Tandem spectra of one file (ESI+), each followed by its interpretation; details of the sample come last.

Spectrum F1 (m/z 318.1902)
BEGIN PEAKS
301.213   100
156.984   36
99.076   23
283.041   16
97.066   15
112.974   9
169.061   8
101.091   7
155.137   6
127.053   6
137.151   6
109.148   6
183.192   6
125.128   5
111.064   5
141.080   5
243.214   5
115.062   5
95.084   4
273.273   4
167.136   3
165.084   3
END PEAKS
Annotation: Composition C15H28NO6+; not identified further. This scan alone may not settle the call. Much of the strong signal is not assigned to this ion. RT = 0.7 min

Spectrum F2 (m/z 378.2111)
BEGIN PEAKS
99.044   100 = C5H7O2+
97.064   75 = C6H9O+
360.213   46
123.080   43 = C8H11O+
101.059   41 = C5H9O2+
111.079   36
142.099   36
115.075   33 = C6H11O2+
121.101   28 = C9H13+
360.261   27
275.800   26
336.650   24
163.906   24
141.091   24 = C8H13O2+
101.857   23
124.150   22
216.201   22
232.196   21
242.934   20
END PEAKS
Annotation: Ion formula probably C17H32NO8+. This scan alone may not settle the call. RT = 1.3 min

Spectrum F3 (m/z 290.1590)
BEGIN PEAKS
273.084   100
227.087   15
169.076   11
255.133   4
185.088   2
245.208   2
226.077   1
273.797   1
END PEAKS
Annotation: Composition C13H24NO6+; not identified further. This scan alone may not settle the call. Much of the strong signal is not assigned to this ion. RT = 0.8 min

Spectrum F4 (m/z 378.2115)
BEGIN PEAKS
99.044   100 = C5H7O2+
97.064   86 = C6H9O+
115.075   70 = C6H11O2+
101.060   63 = C5H9O2+
113.060   53 = C6H9O2+
123.080   51 = C8H11O+
141.091   49 = C8H13O2+
131.071   39 = C6H11O3+
142.098   38
360.112   31
111.080   31 = C7H11O+
351.859   29
138.092   29
271.763   29
256.025   26
194.932   25
END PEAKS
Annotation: Ion formula probably C17H32NO8+. The call may need more than this one scan. RT = 1.1 min

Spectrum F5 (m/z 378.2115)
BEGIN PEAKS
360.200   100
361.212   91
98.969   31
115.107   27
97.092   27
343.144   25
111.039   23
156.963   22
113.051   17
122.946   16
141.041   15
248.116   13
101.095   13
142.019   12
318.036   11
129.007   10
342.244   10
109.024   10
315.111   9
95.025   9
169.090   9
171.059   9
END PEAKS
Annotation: Ion formula probably C17H32NO8+. This scan alone may not settle the call. Much of the strong signal is not assigned to this ion. RT = 1.1 min

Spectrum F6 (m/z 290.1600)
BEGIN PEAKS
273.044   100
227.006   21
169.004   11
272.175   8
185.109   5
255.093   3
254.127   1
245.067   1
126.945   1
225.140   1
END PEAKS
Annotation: Composition C13H24NO6+; not identified further. This scan alone may not settle the call. Much of the strong signal is not assigned to this ion. RT = 0.2 min

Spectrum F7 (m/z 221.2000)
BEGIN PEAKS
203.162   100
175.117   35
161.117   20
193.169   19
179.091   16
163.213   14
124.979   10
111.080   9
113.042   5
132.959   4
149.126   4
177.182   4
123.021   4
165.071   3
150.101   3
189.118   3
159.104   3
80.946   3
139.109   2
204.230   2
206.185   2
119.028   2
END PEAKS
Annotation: Mass differences fit C2H4 to 193.169. RT = 0.6 min

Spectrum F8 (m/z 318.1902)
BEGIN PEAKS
99.044   100 = C5H7O2+
97.064   40 = C6H9O+
157.086   39 = C8H13O3+ (loss of C7H15NO3)
115.075   35 = C6H11O2+
101.060   11 = C5H9O2+
123.080   8 = C8H11O+ (loss of C7H17NO5)
113.060   7 = C6H9O2+
111.044   6 = C6H7O2+
169.086   6 = C9H13O3+ (loss of C6H15NO3)
137.096   5 = C9H13O+ (loss of C6H15NO5)
141.091   5 = C8H13O2+ (loss of C7H15NO4)
125.060   5 = C7H9O2+ (loss of C8H19NO4)
95.085   4 = C7H11+
109.065   4
203.091   4
145.050   3
143.070   3
155.069   3
109.100   3
303.018   3
168.140   3
179.108   2
END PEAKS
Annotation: Ion C15H28NO6+, likely [M+NH4]+ of C15H24O6; structure open. RT = 0.7 min.
Candidates for C15H24O6 [M+NH4]+, with the chance of each: CC=COC1C(C2COC(C)(C)O2)OC2OC(C)(C)OC21 0.11; other 0.89

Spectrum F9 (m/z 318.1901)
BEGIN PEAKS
99.044   100 = C5H7O2+
157.086   39 = C8H13O3+ (loss of C7H15NO3)
97.064   37 = C6H9O+
115.075   33 = C6H11O2+
101.059   11 = C5H9O2+
113.059   7 = C6H9O2+
145.049   6 = C6H9O4+ (loss of C9H19NO2)
123.080   6 = C8H11O+ (loss of C7H17NO5)
95.085   6 = C7H11+
137.097   5 = C9H13O+ (loss of C6H15NO5)
111.044   5 = C6H7O2+
141.091   5 = C8H13O2+ (loss of C7H15NO4)
169.085   4 = C9H13O3+ (loss of C6H15NO3)
109.101   3
125.060   3
189.051   3
143.071   3
165.089   3
215.130   2
169.934   2
221.987   2
269.070   2
END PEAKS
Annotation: Ion C15H28NO6+, likely [M+NH4]+ of C15H24O6; structure open. RT = 0.3 min.
Candidates for C15H24O6 [M+NH4]+, with the chance of each: CC=COC1C(C2COC(C)(C)O2)OC2OC(C)(C)OC21 0.11; other 0.89

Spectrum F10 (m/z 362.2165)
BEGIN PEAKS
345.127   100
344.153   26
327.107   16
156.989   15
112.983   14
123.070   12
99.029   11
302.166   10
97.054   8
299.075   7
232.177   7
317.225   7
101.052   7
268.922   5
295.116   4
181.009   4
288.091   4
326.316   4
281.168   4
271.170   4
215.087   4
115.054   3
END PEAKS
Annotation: Ion formula probably C17H32NO7+. This scan alone may not settle the call. Much of the strong signal is not assigned to this ion. RT = 0.6 min

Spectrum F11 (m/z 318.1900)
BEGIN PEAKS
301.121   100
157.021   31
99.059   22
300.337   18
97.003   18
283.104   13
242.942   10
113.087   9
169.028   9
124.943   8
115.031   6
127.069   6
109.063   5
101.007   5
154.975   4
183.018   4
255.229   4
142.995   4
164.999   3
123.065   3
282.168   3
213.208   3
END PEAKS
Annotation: Composition C15H28NO6+; not identified further. This scan alone may not settle the call. Much of the strong signal is not assigned to this ion. RT = 1.3 min

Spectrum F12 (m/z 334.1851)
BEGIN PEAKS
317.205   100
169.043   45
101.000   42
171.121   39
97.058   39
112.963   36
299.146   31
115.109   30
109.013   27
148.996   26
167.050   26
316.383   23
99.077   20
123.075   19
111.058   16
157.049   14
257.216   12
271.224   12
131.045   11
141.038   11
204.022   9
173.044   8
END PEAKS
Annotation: Ion formula probably C15H28NO7+. This scan alone may not settle the call. Much of the strong signal is not assigned to this ion. RT = 0.7 min

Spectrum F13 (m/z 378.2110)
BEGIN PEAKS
99.044   100 = C5H7O2+
97.064   51 = C6H9O+
115.074   45 = C6H11O2+
141.091   40 = C8H13O2+
123.081   31 = C8H11O+
111.080   30 = C7H11O+
360.191   29
113.058   29
357.338   25
101.059   25 = C5H9O2+
236.848   25
167.199   23
366.983   23
END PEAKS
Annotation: Ion formula probably C17H32NO8+. The call may need more than this one scan. RT = 0.7 min

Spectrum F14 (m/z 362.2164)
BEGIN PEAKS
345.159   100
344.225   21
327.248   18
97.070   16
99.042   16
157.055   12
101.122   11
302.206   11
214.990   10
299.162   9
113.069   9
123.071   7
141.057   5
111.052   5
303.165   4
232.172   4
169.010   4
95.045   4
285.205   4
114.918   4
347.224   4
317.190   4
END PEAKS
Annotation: Composition C17H32NO7+; not identified further. This scan alone may not settle the call. Much of the strong signal is not assigned to this ion. RT = 1.2 min

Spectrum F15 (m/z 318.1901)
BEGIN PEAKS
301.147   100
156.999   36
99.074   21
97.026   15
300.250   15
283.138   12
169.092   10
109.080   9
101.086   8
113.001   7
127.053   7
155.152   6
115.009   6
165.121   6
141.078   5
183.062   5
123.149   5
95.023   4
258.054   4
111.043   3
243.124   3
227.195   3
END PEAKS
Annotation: Composition C15H28NO6+; not identified further. This scan alone may not settle the call. Much of the strong signal is not assigned to this ion. RT = 1.1 min

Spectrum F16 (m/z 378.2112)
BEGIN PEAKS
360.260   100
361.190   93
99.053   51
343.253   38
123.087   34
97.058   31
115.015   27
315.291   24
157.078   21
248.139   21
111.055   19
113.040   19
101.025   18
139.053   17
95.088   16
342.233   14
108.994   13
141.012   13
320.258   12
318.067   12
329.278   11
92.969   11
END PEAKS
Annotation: Small ions: 111.055 C5H7N2O+. RT = 0.5 min

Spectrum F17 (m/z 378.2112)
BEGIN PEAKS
99.043   100 = C5H7O2+
115.075   91 = C6H11O2+
97.064   88 = C6H9O+
113.059   70 = C6H9O2+
123.080   65 = C8H11O+
141.091   56 = C8H13O2+
360.238   54
360.107   48
324.974   40
185.883   37
138.965   37
360.178   37 = C17H28O8+•
142.097   35
305.288   35
245.129   31
END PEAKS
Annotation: Ion formula probably C17H32NO8+. The call may need more than this one scan. RT = 0.9 min

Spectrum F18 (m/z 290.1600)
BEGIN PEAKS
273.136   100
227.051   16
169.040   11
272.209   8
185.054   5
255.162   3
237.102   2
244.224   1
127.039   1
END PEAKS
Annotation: Composition C13H24NO6+; not identified further. This scan alone may not settle the call. RT = 0.6 min

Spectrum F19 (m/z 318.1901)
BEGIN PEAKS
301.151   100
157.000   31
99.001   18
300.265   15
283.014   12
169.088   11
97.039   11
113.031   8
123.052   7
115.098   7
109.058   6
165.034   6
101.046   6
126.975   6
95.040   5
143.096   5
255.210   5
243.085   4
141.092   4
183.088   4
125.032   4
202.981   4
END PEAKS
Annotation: Composition C15H28NO6+; not identified further. This scan alone may not settle the call. RT = 0.3 min

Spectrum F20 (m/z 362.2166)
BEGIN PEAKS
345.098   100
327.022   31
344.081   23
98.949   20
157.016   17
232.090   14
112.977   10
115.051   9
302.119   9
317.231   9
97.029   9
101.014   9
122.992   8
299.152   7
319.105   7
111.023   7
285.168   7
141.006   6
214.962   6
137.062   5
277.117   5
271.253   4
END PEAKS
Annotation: Ion formula probably C17H32NO7+. This scan alone may not settle the call. Much of the strong signal is not assigned to this ion. RT = 0.2 min

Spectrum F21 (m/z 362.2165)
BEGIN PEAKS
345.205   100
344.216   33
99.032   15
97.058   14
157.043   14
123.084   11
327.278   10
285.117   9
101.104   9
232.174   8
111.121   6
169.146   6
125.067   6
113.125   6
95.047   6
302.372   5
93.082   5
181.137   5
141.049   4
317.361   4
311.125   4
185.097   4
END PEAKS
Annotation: Composition C17H32NO7+; not identified further. This scan alone may not settle the call. Much of the strong signal is not assigned to this ion. RT = 0.8 min

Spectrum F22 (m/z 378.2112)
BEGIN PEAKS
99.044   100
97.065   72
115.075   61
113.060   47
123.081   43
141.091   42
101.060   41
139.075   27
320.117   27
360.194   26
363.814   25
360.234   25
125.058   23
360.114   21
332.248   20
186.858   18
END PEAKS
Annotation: Tentative formulas, best first: C17H32NO8+ 0.53. If right, neutral C17H28O8, [M+NH4]+. Under C17H32NO8+: main product ions: 141.091 C8H13O2+, 139.075 C8H11O2+, 123.081 C8H11O+, 115.075 C6H11O2+, 113.060 C6H9O2+, 101.060 C5H9O2+, 99.044 C5H7O2+, 97.065 C6H9O+. RT = 0.5 min

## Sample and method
Organism or sample type: Homo sapiens
Instrument: LTQ Velos ETD
Study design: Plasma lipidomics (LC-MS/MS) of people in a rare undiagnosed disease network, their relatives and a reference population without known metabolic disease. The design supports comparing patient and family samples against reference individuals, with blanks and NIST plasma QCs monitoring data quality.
Method: LC-MS/MS lipidomics positive mode
Clinical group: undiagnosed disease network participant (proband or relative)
Material: blood plasma
Project: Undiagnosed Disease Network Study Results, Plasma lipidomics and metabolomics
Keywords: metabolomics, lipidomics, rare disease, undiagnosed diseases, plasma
